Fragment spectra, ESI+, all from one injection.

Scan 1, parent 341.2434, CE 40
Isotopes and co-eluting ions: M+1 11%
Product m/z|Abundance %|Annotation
56.0505|16|C3H6N+
80.9487|12|
109.1021|9|C8H13+
154.1229|100|C9H16NO+
171.1496|51|C9H19N2O+
323.2328|20|
Call: Ion formula probably C18H33N2O4+. (p = 0.79). Eluted at 7.8 min.

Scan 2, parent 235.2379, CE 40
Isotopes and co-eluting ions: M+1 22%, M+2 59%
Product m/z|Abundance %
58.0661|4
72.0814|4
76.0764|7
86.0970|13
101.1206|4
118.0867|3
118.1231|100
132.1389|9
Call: The ion at 118.1231 would be the monomer if this is a proton-bound dimer. Small ions: 132.1389 C7H18NO+, 118.1231 C6H16NO+, 76.0764 C3H10NO+. Eluted at 8.9 min.

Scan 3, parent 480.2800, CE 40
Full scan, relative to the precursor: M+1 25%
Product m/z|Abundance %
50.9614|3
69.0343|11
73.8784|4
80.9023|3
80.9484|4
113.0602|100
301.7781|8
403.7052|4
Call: Candidate ion formulas, none certain: C22H42NO10+, score 0.64. Assuming C22H42NO10+: fragment formulas: 113.0602 C6H9O2+, 69.0343 C4H5O+. Eluted at 9.0 min.

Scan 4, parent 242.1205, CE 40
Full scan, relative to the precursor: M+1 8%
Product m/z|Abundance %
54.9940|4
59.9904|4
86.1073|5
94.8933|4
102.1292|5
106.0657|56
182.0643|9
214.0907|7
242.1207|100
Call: Candidate ion formulas, none certain: C12H20NO2S+, score 0.46. Losses from the precursor: C2H4 to 214.0907. Small ions: 106.0657 C7H8N+. Eluted at 9.9 min.

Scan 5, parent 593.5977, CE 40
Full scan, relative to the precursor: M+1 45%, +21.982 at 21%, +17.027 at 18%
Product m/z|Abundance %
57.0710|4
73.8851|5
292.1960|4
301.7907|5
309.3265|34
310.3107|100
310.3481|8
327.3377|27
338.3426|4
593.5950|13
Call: The ion is C38H77N2O2+. Eluted at 7.8 min.

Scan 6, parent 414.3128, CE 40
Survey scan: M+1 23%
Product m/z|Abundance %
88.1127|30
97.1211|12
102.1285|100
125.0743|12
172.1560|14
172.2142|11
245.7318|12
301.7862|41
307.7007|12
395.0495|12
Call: Small ions: 102.1285 C6H16N+, 88.1127 C5H14N+. Eluted at 9.8 min.

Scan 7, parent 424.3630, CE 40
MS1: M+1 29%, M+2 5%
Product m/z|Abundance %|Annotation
88.1129|100|
89.0607|16|
118.8428|5|
133.0866|6|
239.1501|16|C10H23O6+
301.7908|7|
373.2158|5|
Call: Ion formula probably C22H50NO6+. (p = 0.86). Eluted at 10.3 min.

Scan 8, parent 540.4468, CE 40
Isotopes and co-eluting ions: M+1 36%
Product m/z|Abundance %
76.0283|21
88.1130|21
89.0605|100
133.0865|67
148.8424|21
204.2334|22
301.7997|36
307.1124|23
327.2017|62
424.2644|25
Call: Ion formula probably C28H62NO8+. Eluted at 9.8 min.

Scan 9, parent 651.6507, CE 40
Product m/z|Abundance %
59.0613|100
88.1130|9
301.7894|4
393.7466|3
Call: Candidate ion formulas, none certain: C40H83N4O2+, score 0.23. Small ions: 88.1130 C5H14N+, 59.0613 C2H7N2+. Eluted at 7.3 min.

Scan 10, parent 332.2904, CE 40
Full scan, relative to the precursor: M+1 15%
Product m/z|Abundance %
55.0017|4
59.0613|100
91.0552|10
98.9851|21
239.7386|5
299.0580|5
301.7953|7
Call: Candidate ion formulas, none certain: C17H38N3O3+, score 0.57. If right, neutral C17H37N3O3, [M+H]+. Assuming C17H38N3O3+: main product ions: 91.0552 C7H7+, 59.0613 C2H7N2+. Eluted at 9.9 min.

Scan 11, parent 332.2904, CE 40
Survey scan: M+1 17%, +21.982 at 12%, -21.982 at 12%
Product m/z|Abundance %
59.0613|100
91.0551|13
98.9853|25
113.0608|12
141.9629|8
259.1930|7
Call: Candidate ion formulas, none certain: C17H38N3O3+, score 0.53. If right, neutral C17H37N3O3, [M+H]+. Assuming C17H38N3O3+: assigned ions: 113.0608 C6H9O2+, 91.0551 C7H7+, 59.0613 C2H7N2+. Eluted at 8.4 min.

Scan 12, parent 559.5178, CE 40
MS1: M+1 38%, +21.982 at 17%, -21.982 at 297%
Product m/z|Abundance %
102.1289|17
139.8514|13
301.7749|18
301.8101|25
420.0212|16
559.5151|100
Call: Likely inorganic or metal-containing ion. (p = 0.65). Eluted at 8.4 min.

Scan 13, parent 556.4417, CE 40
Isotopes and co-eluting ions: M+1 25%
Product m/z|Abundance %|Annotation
88.1128|27|
89.0605|100|C4H9O2+
107.0924|21|
121.0373|23|
133.0868|47|C6H13O3+
202.0392|25|
301.7977|69|
371.2299|25|C16H35O9+
429.1996|27|
Call: Ion formula probably C28H62NO9+. (p = 0.74). Eluted at 9.7 min.

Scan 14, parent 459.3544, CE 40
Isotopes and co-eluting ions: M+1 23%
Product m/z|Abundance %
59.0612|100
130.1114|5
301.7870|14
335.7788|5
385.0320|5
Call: Candidate ion formulas, none certain: C23H47N4O5+, score 0.42. Small ions: 59.0612 C2H7N2+. Eluted at 7.8 min.

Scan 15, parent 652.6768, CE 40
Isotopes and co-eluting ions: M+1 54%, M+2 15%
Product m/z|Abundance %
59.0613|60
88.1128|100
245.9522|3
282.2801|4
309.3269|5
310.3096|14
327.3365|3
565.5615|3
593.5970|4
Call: Small ions: 88.1128 C5H14N+, 59.0613 C2H7N2+. Eluted at 7.4 min.

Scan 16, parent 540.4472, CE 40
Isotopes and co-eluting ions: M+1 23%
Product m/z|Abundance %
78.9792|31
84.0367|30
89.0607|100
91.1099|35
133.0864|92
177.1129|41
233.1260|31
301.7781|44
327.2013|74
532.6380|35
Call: Ion formula probably C28H62NO8+. This spectrum alone may not be enough to confirm it. Eluted at 7.8 min.

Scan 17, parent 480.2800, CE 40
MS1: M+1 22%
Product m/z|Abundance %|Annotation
62.9202|4|
69.0344|11|C4H5O+
88.1130|6|
113.0602|100|C6H9O2+
133.0407|3|
301.7823|11|
326.6956|3|
Call: [M+NH4]+ of C22H38O10; best candidate, uncertain: C=C(C)C(=O)OCCOCCOCCOCCOCCOCCOCCOC(=O)C(=C)C. (p = 0.55). Eluted at 10.1 min.
Structure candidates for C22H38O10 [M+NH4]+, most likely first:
  0.55 C=C(C)C(=O)OCCOCCOCCOCCOCCOCCOCCOC(=O)C(=C)C
  0.45 other

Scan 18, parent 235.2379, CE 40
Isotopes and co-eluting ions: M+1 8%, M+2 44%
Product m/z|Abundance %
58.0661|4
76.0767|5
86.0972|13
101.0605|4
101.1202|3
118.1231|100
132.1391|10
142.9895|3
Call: The ion at 118.1231 would be the monomer if this is a proton-bound dimer. Small ions: 132.1391 C7H18NO+, 118.1231 C6H16NO+, 76.0767 C3H10NO+. Eluted at 7.9 min.

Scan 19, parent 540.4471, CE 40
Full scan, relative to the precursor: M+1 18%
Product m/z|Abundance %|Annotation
66.9790|20|
89.0606|100|
94.9362|22|
102.1287|24|C6H16N+
133.0865|60|
301.7904|36|
327.2016|53|
408.0798|21|
476.9341|20|
Call: Ion formula probably C29H58N5O4+. This spectrum alone may not be enough to confirm it. (p = 0.52). Eluted at 8.5 min.

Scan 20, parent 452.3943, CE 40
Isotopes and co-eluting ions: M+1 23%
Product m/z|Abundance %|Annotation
71.9821|24|
89.0606|100|
133.0865|49|
221.2344|29|
239.1497|92|C10H23O6+
301.7910|75|
Call: Tentatively CCCCCCCCCCCCCCOCCOCCOCCOCCOCCO or a related isomer (C24H50O6, [M+NH4]+). Class: Organooxygen compounds. (p = 0.50). Eluted at 10.1 min.
Structure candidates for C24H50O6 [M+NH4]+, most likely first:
  0.50 CCCCCCCCCCCCCCOCCOCCOCCOCCOCCO
  0.50 other

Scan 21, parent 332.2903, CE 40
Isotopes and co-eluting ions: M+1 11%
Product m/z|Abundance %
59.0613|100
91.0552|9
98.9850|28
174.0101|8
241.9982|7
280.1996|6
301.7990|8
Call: Candidate ion formulas, none certain: C17H38N3O3+, score 0.56. If right, neutral C17H37N3O3, [M+H]+. Assuming C17H38N3O3+: fragments: 91.0552 C7H7+, 59.0613 C2H7N2+. Eluted at 9.3 min.

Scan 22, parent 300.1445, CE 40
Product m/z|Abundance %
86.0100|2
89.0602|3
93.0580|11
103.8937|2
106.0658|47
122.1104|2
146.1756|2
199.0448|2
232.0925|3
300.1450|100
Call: Candidate ion formulas, none certain: C14H22NO6+, score 0.44. Small ions: 106.0658 C7H8N+, 89.0602 C4H9O2+. Eluted at 9.2 min.

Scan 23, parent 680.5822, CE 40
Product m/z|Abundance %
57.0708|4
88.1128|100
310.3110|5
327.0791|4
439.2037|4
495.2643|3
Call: Ion formula probably C41H78NO6+. (p = 0.80) The spectrum may be mixed. Eluted at 7.4 min.

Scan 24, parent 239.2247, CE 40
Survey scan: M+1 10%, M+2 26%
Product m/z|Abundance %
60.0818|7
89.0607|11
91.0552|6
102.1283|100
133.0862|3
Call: Small ions: 102.1283 C6H16N+. Eluted at 10.1 min.

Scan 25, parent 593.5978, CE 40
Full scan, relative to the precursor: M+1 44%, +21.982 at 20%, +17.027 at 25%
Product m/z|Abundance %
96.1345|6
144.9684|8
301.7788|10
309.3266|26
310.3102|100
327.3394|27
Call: Ion formula probably C38H77N2O2+. This spectrum alone may not be enough to confirm it. Eluted at 9.0 min.

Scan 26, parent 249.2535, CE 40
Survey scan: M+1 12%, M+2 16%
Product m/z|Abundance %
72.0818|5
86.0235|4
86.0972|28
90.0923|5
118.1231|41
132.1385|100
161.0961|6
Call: Small ions: 132.1385 C7H18NO+, 118.1231 C6H16NO+. Eluted at 9.8 min.

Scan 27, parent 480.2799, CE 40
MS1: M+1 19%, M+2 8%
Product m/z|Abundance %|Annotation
69.0344|14|C4H5O+
113.0602|100|C6H9O2+
121.9914|3|
137.1725|3|
285.8197|4|
294.2153|5|
301.7850|5|
Call: [M+NH4]+ of C22H38O10; best candidate, uncertain: C=C(C)C(=O)OCCOCCOCCOCCOCCOCCOCCOC(=O)C(=C)C. Class: Carboxylic acids and derivatives. (p = 0.55). Eluted at 7.7 min.
Structure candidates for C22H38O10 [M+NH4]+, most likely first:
  0.55 C=C(C)C(=O)OCCOCCOCCOCCOCCOCCOCCOC(=O)C(=C)C
  0.45 other

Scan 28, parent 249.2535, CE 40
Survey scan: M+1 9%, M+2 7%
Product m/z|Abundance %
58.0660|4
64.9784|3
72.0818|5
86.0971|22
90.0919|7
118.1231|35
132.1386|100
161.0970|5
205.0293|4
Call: Small ions: 132.1386 C7H18NO+, 118.1231 C6H16NO+, 90.0919 C4H12NO+. Eluted at 8.4 min.

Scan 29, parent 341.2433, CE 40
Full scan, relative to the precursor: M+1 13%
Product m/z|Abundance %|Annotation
56.0505|17|C3H6N+
67.0552|10|C5H7+
154.1230|100|C9H16NO+
161.0369|11|
171.1495|46|C9H19N2O+
171.8103|9|
262.7998|9|
301.8010|19|
323.2318|13|
Call: Ion formula probably C18H33N2O4+. (p = 0.79). Eluted at 9.1 min.

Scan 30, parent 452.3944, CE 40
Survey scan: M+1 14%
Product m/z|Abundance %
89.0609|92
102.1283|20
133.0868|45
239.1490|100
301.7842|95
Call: The ion is C24H54NO6+. Eluted at 9.1 min.

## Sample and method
Mass spectrometer: Thermo Q Exactive HF hybrid Orbitrap
Run type: blank
Title: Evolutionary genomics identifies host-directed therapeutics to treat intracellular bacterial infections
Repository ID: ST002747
